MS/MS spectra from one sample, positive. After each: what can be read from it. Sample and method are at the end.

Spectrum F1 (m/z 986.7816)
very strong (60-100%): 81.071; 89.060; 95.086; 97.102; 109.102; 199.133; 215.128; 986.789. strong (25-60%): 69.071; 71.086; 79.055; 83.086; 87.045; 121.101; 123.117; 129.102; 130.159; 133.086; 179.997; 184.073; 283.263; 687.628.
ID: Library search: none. No confident formula. Fragments with one fitting formula: 109.102 C8H13+, 97.102 C7H13+, 95.086 C7H11+, 89.060 C4H9O2+, 87.045 C4H7O2+, 83.086 C6H11+, 81.071 C6H9+, 79.055 C6H7+, 71.086 C5H11+, 69.071 C5H9+. Possible markers: 89.060 (polyethylene glycol unit). CE 25.

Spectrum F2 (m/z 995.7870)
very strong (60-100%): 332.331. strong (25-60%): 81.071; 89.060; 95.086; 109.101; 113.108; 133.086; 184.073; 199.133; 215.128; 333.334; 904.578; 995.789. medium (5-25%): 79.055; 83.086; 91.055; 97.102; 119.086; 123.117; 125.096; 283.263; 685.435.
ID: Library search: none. No confident formula. Fragments with one fitting formula: 109.101 C8H13+, 97.102 C7H13+, 95.086 C7H11+, 91.055 C7H7+, 89.060 C4H9O2+, 83.086 C6H11+, 81.071 C6H9+, 79.055 C6H7+. Possible markers: 91.055 (benzyl or tropylium), 89.060 (polyethylene glycol unit). CE 25.

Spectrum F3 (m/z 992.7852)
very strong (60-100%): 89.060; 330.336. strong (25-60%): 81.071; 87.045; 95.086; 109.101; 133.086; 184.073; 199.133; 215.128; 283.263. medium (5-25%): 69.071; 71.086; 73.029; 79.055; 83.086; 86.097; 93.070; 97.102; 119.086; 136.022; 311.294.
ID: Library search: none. No confident formula. Fragments with one fitting formula: 109.101 C8H13+, 97.102 C7H13+, 95.086 C7H11+, 93.070 C7H9+, 89.060 C4H9O2+, 87.045 C4H7O2+, 86.097 C5H12N+, 83.086 C6H11+, 81.071 C6H9+, 79.055 C6H7+, 73.029 C3H5O2+, 71.086 C5H11+, 69.071 C5H9+. Possible markers: 89.060 (polyethylene glycol unit). CE 25.

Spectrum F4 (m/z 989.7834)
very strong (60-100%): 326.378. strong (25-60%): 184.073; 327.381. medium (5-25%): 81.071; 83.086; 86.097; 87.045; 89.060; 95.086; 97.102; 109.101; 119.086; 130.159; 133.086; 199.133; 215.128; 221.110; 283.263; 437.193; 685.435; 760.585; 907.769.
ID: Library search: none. No confident formula. Fragments with one fitting formula: 109.101 C8H13+, 97.102 C7H13+, 95.086 C7H11+, 89.060 C4H9O2+, 87.045 C4H7O2+, 86.097 C5H12N+, 83.086 C6H11+, 81.071 C6H9+. CE 25.

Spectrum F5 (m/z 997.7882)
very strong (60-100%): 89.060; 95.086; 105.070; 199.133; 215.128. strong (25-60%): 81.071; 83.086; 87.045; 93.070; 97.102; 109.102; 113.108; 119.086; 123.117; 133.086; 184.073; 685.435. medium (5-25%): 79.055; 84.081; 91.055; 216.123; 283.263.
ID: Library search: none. No confident formula. Fragments with one fitting formula: 109.102 C8H13+, 105.070 C8H9+, 97.102 C7H13+, 95.086 C7H11+, 93.070 C7H9+, 91.055 C7H7+, 89.060 C4H9O2+, 87.045 C4H7O2+, 84.081 C5H10N+, 83.086 C6H11+, 81.071 C6H9+, 79.055 C6H7+. Possible markers: 91.055 (benzyl or tropylium), 89.060 (polyethylene glycol unit), 84.081 (lysine or pipecolate immonium). CE 25.

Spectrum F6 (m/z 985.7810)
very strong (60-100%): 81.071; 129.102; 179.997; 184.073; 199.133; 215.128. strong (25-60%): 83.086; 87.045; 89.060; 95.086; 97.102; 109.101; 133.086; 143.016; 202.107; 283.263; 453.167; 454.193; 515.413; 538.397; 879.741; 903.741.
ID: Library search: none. No confident formula. Fragments with one fitting formula: 109.101 C8H13+, 97.102 C7H13+, 95.086 C7H11+, 89.060 C4H9O2+, 87.045 C4H7O2+, 83.086 C6H11+, 81.071 C6H9+. Possible markers: 89.060 (polyethylene glycol unit). CE 25.

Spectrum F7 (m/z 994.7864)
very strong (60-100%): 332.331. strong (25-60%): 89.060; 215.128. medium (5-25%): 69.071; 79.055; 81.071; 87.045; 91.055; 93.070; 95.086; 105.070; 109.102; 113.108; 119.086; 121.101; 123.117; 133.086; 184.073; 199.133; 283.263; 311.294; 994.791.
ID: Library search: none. No confident formula. Fragments with one fitting formula: 113.108 C6H13N2+, 109.102 C8H13+, 105.070 C8H9+, 95.086 C7H11+, 93.070 C7H9+, 91.055 C7H7+, 89.060 C4H9O2+, 87.045 C4H7O2+, 81.071 C6H9+, 79.055 C6H7+, 69.071 C5H9+. Possible markers: 89.060 (polyethylene glycol unit). CE 25.

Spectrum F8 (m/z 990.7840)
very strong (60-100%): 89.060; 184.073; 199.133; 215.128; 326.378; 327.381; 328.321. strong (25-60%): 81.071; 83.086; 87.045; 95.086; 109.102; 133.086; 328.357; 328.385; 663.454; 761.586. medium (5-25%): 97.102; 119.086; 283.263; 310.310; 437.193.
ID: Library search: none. No confident formula. Fragments with one fitting formula: 109.102 C8H13+, 97.102 C7H13+, 95.086 C7H11+, 89.060 C4H9O2+, 87.045 C4H7O2+, 83.086 C6H11+, 81.071 C6H9+. Possible markers: 89.060 (polyethylene glycol unit). CE 25.

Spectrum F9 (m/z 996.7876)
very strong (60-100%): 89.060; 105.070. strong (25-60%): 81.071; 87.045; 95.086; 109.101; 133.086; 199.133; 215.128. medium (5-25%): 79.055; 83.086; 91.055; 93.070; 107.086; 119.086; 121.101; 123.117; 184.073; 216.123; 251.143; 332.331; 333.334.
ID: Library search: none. No confident formula. Fragments with one fitting formula: 109.101 C8H13+, 107.086 C8H11+, 105.070 C8H9+, 95.086 C7H11+, 93.070 C7H9+, 91.055 C7H7+, 89.060 C4H9O2+, 87.045 C4H7O2+, 83.086 C6H11+, 81.071 C6H9+, 79.055 C6H7+. Possible markers: 91.055 (benzyl or tropylium), 89.060 (polyethylene glycol unit). CE 25.

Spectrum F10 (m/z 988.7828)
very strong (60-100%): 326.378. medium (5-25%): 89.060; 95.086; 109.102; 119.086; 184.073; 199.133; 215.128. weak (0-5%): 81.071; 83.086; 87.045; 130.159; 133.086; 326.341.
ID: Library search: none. No confident formula. Fragments with one fitting formula: 109.102 C8H13+, 95.086 C7H11+, 89.060 C4H9O2+. CE 25.

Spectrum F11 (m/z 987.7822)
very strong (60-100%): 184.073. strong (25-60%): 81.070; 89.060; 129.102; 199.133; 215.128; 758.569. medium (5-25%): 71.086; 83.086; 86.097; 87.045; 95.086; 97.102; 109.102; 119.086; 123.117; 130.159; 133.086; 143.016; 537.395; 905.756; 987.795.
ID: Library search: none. No confident formula. Fragments with one fitting formula: 109.102 C8H13+, 97.102 C7H13+, 95.086 C7H11+, 89.060 C4H9O2+, 87.045 C4H7O2+, 86.097 C5H12N+, 83.086 C6H11+, 81.070 C6H9+, 71.086 C5H11+. Possible markers: 89.060 (polyethylene glycol unit). CE 25.

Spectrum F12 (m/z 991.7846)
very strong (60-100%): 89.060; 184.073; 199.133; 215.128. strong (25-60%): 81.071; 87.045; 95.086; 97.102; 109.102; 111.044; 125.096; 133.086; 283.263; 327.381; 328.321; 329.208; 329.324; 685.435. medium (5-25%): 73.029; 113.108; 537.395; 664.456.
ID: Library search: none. No confident formula. Fragments with one fitting formula: 111.044 C6H7O2+, 109.102 C8H13+, 97.102 C7H13+, 95.086 C7H11+, 89.060 C4H9O2+, 87.045 C4H7O2+, 81.071 C6H9+, 73.029 C3H5O2+. Possible markers: 89.060 (polyethylene glycol unit). CE 25.

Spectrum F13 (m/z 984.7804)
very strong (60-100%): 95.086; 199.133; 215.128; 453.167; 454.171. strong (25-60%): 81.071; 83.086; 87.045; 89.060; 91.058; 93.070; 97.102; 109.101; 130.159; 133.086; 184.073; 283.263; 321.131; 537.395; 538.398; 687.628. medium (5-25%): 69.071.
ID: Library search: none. No confident formula. Fragments with one fitting formula: 109.101 C8H13+, 97.102 C7H13+, 95.086 C7H11+, 93.070 C7H9+, 89.060 C4H9O2+, 87.045 C4H7O2+, 83.086 C6H11+, 81.071 C6H9+, 69.071 C5H9+. Possible markers: 89.060 (polyethylene glycol unit). CE 25.

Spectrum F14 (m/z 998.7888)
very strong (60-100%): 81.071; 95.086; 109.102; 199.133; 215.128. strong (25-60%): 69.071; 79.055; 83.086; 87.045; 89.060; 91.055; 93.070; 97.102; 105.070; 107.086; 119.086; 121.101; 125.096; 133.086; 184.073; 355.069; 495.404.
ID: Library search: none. No confident formula. Fragments with one fitting formula: 109.102 C8H13+, 107.086 C8H11+, 105.070 C8H9+, 97.102 C7H13+, 95.086 C7H11+, 93.070 C7H9+, 91.055 C7H7+, 89.060 C4H9O2+, 87.045 C4H7O2+, 83.086 C6H11+, 81.071 C6H9+, 79.055 C6H7+, 69.071 C5H9+. Possible markers: 91.055 (benzyl or tropylium), 89.060 (polyethylene glycol unit). CE 25.

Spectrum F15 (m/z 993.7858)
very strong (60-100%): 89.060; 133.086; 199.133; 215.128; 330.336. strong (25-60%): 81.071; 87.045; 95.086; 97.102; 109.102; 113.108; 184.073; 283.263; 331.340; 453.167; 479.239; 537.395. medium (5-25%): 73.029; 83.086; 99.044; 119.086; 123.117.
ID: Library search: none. No confident formula. Fragments with one fitting formula: 109.102 C8H13+, 99.044 C5H7O2+, 97.102 C7H13+, 95.086 C7H11+, 89.060 C4H9O2+, 87.045 C4H7O2+, 83.086 C6H11+, 81.071 C6H9+, 73.029 C3H5O2+. Possible markers: 89.060 (polyethylene glycol unit). CE 25.

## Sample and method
Source: Mus musculus
MS platform: Thermo Q Exactive Plus Orbitrap
Sample metadata: material: liver; treatment: 50 nm polystyrene nanoplastic; dose: 100 mg/kg body weight weekly; time: 12 weeks; sample source: Liver; chromatography: None (Direct infusion)
Project: Investigation of Hepatic Lipid Alterations Following and Nanoplastic-Ingestion
